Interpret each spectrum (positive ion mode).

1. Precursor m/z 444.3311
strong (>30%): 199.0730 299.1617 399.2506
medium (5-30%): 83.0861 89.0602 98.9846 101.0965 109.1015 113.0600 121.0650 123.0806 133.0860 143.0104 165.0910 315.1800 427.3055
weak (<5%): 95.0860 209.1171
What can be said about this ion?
Fragment formulas: 101.0965 C6H13O+, 83.0861 C6H11+. Ion C24H46NO6+, likely [M+NH4]+ of C24H42O6; structure open. Some main peaks are unassigned, so the spectrum may be mixed. RT = 626 s

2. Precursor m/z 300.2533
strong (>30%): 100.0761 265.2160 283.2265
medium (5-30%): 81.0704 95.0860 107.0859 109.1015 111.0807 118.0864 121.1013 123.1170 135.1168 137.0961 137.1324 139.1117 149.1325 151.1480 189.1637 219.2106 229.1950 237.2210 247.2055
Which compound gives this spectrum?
Assigned ions: 247.2055 C17H27O+, 219.2106 C16H27+, 135.1168 C10H15+, 123.1170 C9H15+, 109.1015 C8H13+, 95.0860 C7H11+. The ion is C17H34NO3+. (p = 1.00). RT = 605 s

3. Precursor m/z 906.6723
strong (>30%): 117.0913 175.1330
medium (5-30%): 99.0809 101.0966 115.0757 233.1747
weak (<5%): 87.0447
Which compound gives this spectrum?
Fragment formulas: 233.1747 C12H25O4+, 175.1330 C9H19O3+, 117.0913 C6H13O2+, 115.0757 C6H11O2+. Likely CC(O)COC(C)COC(C)COC(C)COC(C)COC(C)COC(C)COC(C)COC(C)COC(C)COC(C)COC(C)COC(C)COC(C)COC(C)CO (C45H92O16, [M+NH4]+). Likely class: Organooxygen compounds. (p = 0.77). RT = 629 s.
Possible structures for C45H92O16 [M+NH4]+ (probability): CC(O)COC(C)COC(C)COC(C)COC(C)COC(C)COC(C)COC(C)COC(C)COC(C)COC(C)COC(C)COC(C)COC(C)COC(C)CO, p=77%; other, p=23%

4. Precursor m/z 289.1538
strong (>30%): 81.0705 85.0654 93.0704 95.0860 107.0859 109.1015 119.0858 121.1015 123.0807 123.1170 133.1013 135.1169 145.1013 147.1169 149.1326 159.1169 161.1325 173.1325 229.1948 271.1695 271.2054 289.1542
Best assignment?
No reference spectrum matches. Ranked ion formulas (unconfirmed): C16H21N2O3+ (85% of fragment height). Small ions: 133.1013 C10H13+, 119.0858 C9H11+, 109.1015 C8H13+, 107.0859 C8H11+, 95.0860 C7H11+. RT = 613 s

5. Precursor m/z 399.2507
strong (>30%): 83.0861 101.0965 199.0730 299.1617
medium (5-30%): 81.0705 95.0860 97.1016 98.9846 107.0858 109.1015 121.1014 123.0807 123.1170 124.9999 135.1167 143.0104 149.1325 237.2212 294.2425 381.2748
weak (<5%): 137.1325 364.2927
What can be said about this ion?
Assigned ions: 237.2212 C16H29O+, 199.0730 C6H16O5P+, 109.1015 C8H13+, 101.0965 C6H13O+, 98.9846 H4O4P+, 83.0861 C6H11+. Likely Tri(butoxyethyl)phosphate, CCCCOCCOP(=O)(OCCOCCCC)OCCOCCCC (C18H39O7P, [M+H]+). Likely class: Organic phosphoric acids and derivatives. (p = 0.87). RT = 631 s.
Possible structures for C18H39O7P [M+H]+ (probability): Tri(butoxyethyl)phosphate, CCCCOCCOP(=O)(OCCOCCCC)OCCOCCCC, p=87%; other, p=13%

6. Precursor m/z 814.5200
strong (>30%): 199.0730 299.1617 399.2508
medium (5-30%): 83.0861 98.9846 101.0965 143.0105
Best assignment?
Likely Tri(butoxyethyl)phosphate, CCCCOCCOP(=O)(OCCOCCCC)OCCOCCCC (C18H39O7P, [2M+NH4]+). Likely class: Organic phosphoric acids and derivatives. Another ion of the same compound would help confirm this. (p = 0.84). RT = 627 s

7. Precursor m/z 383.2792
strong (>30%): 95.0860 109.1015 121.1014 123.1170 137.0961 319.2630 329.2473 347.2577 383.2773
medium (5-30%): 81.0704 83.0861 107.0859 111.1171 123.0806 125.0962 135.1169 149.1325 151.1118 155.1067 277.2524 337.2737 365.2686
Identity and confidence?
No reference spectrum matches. No confident formula. Mass differences fit H2O to 365.2686, CH2O2 to 337.2737, 3 H2O to 329.2473, CH2O2 + H2O to 319.2630. Small ions: 155.1067 C9H15O2+, 137.0961 C9H13O+, 123.1170 C9H15+, 109.1015 C8H13+, 95.0860 C7H11+. RT = 608 s

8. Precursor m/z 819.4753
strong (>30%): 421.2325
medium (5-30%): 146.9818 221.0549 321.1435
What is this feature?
The ion is C36H78NaO14P2+. RT = 627 s

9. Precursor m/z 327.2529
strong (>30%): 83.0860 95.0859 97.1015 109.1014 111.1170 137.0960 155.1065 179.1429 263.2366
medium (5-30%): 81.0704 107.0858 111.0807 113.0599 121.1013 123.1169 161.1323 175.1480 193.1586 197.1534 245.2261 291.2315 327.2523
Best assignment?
Assigned ions: 155.1065 C9H15O2+, 111.1170 C8H15+, 109.1014 C8H13+, 97.1015 C7H13+, 95.0859 C7H11+, 83.0860 C6H11+. Ion C19H35O4+, likely [M+H]+ of C19H34O4; structure open. (p = 0.78). RT = 609 s

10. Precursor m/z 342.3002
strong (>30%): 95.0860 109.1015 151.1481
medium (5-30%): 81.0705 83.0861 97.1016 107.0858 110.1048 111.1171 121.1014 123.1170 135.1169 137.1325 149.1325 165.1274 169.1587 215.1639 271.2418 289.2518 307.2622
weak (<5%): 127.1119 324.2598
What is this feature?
Fragment formulas: 151.1481 C11H19+, 109.1015 C8H13+, 95.0860 C7H11+. Ion C20H40NO3+, likely [M+NH4]+ of C20H36O3; structure open. (p = 0.81). RT = 614 s

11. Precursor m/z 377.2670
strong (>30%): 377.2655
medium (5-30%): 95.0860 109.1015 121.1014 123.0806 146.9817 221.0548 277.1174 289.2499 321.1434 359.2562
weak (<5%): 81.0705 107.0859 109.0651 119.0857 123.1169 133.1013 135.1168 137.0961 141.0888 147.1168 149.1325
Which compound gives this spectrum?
Best ion formula, uncertain: C21H38NaO4+. Another ion of the same compound would help confirm this. (p = 0.67). RT = 622 s

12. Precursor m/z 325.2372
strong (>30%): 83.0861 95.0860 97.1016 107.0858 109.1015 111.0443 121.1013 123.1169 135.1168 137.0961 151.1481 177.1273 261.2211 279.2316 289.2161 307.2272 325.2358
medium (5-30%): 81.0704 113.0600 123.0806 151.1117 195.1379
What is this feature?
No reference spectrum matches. No confident formula. Mass differences fit H2O to 307.2272, 2 H2O to 289.2161, CH2O2 to 279.2316, CH2O2 + H2O to 261.2211. Small ions: 137.0961 C9H13O+, 111.0443 C6H7O2+, 109.1015 C8H13+, 97.1016 C7H13+, 95.0860 C7H11+. RT = 602 s

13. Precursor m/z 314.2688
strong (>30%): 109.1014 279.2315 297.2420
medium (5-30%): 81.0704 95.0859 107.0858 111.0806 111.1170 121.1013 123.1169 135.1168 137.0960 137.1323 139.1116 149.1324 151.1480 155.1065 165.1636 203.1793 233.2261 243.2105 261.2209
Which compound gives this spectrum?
Fragments: 149.1324 C11H17+, 137.0960 C9H13O+, 109.1014 C8H13+. Ion C18H36NO3+, likely [M+NH4]+ of C18H32O3; structure open. (p = 0.99). RT = 616 s

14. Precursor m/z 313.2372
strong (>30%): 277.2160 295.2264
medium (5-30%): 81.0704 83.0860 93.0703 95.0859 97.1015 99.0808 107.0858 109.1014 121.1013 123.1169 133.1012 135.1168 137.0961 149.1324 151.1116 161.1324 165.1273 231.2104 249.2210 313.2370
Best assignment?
Assigned ions: 151.1116 C10H15O+, 109.1014 C8H13+, 95.0859 C7H11+. Ion C18H33O4+, likely [M+H]+ of C18H32O4; structure open. RT = 601 s

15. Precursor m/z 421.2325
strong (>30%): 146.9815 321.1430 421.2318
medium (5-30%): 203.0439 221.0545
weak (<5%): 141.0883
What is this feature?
Main product ions: 146.9815 C2H5NaO4P+, 141.0883 C6H14NaO2+. The ion is C18H39NaO7P+. RT = 625 s

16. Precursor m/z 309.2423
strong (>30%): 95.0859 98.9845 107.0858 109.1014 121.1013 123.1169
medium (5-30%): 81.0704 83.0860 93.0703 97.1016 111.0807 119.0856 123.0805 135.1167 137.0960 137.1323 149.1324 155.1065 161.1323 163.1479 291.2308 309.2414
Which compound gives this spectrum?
Main product ions: 123.1169 C9H15+, 109.1014 C8H13+, 107.0858 C8H11+, 95.0859 C7H11+. The ion is C19H33O3+. (p = 1.00). RT = 613 s

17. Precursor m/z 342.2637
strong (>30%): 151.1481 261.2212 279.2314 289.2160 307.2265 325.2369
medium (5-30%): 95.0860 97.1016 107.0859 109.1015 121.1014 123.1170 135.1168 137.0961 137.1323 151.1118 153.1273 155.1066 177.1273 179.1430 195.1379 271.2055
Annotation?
Fragment formulas: 261.2212 C18H29O+, 177.1273 C12H17O+, 151.1481 C11H19+, 137.0961 C9H13O+, 109.1015 C8H13+, 95.0860 C7H11+. Ion C19H36NO4+, likely [M+NH4]+ of C19H32O4; structure open. RT = 600 s

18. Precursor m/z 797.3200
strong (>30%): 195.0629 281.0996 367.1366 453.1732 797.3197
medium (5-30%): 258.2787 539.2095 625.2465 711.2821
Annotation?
Fragments: 281.0996 C12H18NaO6+, 195.0629 C8H12NaO4+. Ion C36H54NaO18+, likely [M+Na]+ of C36H54O18; structure open. Likely class: Carboxylic acids and derivatives. (p = 0.89). RT = 610 s.
Possible structures for C36H54O18 [M+Na]+ (probability): CC1CC(=O)OC(C)CC(=O)OC(C)CC(=O)OC(C)CC(=O)OC(C)CC(=O)OC(C)CC(=O)OC(C)CC(=O)OC(C)CC(=O)OC(C)CC(=O)O1 (in silico), p=18%; other, p=82%

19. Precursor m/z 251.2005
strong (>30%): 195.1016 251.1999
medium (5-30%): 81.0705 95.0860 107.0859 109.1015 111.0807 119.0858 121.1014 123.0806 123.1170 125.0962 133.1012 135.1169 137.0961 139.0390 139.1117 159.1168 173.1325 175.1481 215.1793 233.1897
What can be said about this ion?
Fragments: 175.1481 C13H19+, 123.1170 C9H15+, 109.1015 C8H13+, 95.0860 C7H11+. The ion is C16H27O2+. (p = 1.00). RT = 585 s

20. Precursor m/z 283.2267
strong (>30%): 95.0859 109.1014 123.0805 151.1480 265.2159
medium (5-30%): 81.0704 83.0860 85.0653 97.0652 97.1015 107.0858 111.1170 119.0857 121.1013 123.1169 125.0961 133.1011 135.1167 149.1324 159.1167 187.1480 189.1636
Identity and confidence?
Peaks explained: 151.1480 C11H19+, 109.1014 C8H13+, 95.0859 C7H11+. The ion is C17H31O3+. (p = 0.99). RT = 584 s

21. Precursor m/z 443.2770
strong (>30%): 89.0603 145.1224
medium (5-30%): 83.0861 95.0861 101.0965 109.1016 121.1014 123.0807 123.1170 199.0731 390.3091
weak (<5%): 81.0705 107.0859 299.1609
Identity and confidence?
Assigned ions: 199.0731 C6H16O5P+, 145.1224 C8H17O2+, 89.0603 C4H9O2+. Best ion formula, uncertain: C20H44O8P+. (p = 0.53). RT = 625 s

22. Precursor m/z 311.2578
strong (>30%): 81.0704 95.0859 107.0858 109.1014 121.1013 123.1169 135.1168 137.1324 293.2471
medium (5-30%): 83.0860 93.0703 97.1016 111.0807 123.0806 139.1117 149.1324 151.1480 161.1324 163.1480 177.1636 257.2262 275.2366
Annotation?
Assigned ions: 123.1169 C9H15+, 109.1014 C8H13+, 95.0859 C7H11+. The ion is C19H35O3+. (p = 1.00). RT = 628 s

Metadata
Organism listed for the study: Bacillariophyta
Mass spectrometer: Q Exactive
Preparation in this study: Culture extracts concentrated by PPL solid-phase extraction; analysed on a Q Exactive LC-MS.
Extract: PPL solid-phase extraction
Dataset: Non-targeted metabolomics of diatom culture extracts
